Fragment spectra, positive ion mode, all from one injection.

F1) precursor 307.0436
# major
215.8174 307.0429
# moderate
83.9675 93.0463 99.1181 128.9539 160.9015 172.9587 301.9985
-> Likely inorganic or metal-containing ion. Confidence 0.65. Eluted at 494 s. CE 35.

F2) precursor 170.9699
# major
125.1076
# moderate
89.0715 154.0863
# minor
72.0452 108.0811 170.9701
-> No confident formula. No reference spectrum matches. The spectrum may be mixed. Eluted at 530 s. CE 35.

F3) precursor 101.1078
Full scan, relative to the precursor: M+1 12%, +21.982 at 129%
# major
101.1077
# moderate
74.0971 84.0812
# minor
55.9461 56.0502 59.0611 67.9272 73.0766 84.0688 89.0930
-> Likely formula C5H12N2 ([M+H]+, ion C5H13N2+). Class: Organonitrogen compounds. This scan alone may not settle the call. Confidence 0.90. Eluted at 446 s. CE 35.
Assigned peaks: 56.0502 C3H6N+ loss of C2H7N | 59.0611 C2H7N2+ loss of C3H6 | 73.0766 C3H9N2+ loss of C2H4 | 74.0971 C4H12N+ loss of HCN | 84.0812 C5H10N+ loss of NH3 | 101.1077 precursor

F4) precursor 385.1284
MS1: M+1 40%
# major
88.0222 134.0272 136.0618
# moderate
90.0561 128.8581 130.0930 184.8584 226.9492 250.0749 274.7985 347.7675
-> Low-mass fragments fit 136.0618 C5H6N5+. No confident formula. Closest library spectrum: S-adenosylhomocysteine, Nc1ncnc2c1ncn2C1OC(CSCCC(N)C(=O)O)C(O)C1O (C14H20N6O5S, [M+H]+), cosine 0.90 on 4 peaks; too weak to name it. Eluted at 656 s. CE 35.

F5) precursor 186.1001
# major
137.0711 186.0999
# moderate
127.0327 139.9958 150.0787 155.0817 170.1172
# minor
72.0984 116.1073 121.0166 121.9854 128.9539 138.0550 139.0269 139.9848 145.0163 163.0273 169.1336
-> Precursor loses 2 H2O to 150.0787. Low-mass fragments fit 155.0817 C7H11N2O2+, 116.1073 C6H14NO+. No confident formula. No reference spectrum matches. The spectrum may be mixed. Eluted at 680 s. CE 35.

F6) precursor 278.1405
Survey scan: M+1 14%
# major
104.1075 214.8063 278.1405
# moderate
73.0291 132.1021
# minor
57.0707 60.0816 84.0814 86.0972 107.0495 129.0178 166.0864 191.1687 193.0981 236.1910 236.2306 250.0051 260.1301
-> Low-mass fragments fit 132.1021 C6H14NO2+, 104.1075 C5H14NO+, 73.0291 C3H5O2+. No confident formula. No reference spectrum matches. Eluted at 665 s. CE 35.

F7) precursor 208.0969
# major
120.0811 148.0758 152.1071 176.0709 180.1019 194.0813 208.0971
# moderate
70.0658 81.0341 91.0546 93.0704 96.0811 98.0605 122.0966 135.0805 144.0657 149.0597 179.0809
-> Precursor loses CO to 180.1019, CH4O to 176.0709, C2H4O2 to 148.0758. Low-mass fragments fit 152.1071 C9H14NO+, 148.0758 C9H10NO+, 135.0805 C9H11O+, 122.0966 C8H12N+, 120.0811 C8H10N+, 98.0605 C5H8NO+, 96.0811 C6H10N+, 93.0704 C7H9+, 91.0546 C7H7+, 81.0341 C5H5O+, 70.0658 C4H8N+. No confident formula. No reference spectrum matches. The spectrum may be mixed. Eluted at 444 s. CE 35.

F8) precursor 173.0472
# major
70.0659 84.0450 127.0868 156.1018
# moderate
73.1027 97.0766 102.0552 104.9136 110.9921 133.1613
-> Low-mass fragments fit 97.0766 C5H9N2+, 84.0450 C4H6NO+. No confident formula. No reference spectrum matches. Eluted at 589 s. CE 35.

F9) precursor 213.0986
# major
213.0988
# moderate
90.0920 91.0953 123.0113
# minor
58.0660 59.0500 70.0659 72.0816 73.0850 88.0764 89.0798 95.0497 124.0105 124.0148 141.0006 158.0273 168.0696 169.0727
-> Composition C7H18NO4S+; not identified further. Class: Organic sulfonic acids and derivatives. What was isolated is the M+1 isotope of that ion. Confidence 0.98. Eluted at 598 s. CE 35.

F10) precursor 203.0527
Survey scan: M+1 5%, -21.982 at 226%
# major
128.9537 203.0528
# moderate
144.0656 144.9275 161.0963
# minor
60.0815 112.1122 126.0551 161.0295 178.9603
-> No confident formula. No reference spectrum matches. Eluted at 684 s. CE 35.

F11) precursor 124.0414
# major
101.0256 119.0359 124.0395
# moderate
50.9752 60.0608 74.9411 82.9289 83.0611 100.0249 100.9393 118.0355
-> No confident formula. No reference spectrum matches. The spectrum may be mixed. Eluted at 528 s. CE 35.

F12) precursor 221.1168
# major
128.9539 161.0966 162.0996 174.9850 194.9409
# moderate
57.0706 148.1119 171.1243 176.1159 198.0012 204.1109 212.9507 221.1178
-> Precursor loses C2H4O2 to 161.0966. Low-mass fragments fit 171.1243 C7H15N4O+. No confident formula. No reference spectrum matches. Eluted at 463 s. CE 35.

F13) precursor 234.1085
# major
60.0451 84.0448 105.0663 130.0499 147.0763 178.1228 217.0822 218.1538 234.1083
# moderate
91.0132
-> Tentatively Ser-Gln, NC(=O)CCC(NC(=O)C(N)CO)C(=O)O or a related isomer (C8H15N3O5, [M+H]+). Class: Carboxylic acids and derivatives. Confidence 0.60. The spectrum may be mixed. Eluted at 660 s. CE 35.
Chance of each structure for C8H15N3O5 [M+H]+: Ser-Gln, NC(=O)CCC(NC(=O)C(N)CO)C(=O)O, p=0.60 | none of these, p=0.40
Assigned peaks: 60.0451 C2H6NO+ | 84.0448 C4H6NO+ | 105.0663 C3H9N2O2+ | 130.0499 C5H8NO3+ | 147.0763 C5H11N2O3+ loss of C3H5NO2 | 217.0822 C8H13N2O5+ loss of NH3 | 234.1083 precursor

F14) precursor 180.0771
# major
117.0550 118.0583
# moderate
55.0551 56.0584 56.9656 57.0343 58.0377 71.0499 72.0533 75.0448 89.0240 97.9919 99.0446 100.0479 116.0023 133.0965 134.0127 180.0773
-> Composition C7H15O3S+; not identified further. What was isolated is the M+1 isotope of that ion. The spectrum may be mixed. Eluted at 682 s. CE 35.

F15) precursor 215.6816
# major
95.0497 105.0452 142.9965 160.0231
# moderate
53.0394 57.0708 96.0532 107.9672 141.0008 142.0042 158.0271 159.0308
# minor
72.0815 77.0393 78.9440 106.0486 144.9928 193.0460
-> No confident formula. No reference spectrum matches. Eluted at 371 s. CE 35.

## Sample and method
MS platform: Q Exactive
Preparation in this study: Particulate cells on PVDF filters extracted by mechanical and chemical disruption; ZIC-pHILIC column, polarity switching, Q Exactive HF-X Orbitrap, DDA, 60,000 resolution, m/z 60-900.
Method: HILIC positive mode DDA
Latitude and longitude as deposited: 48.15 N, 123.01 W
Treatment: 13C7,15N-labelled homarine
Setting: Puget Sound seawater, 8 m depth, summer
Dose: 90 nM
Time: 12 hours
Material: marine particulate matter on filter
Dataset: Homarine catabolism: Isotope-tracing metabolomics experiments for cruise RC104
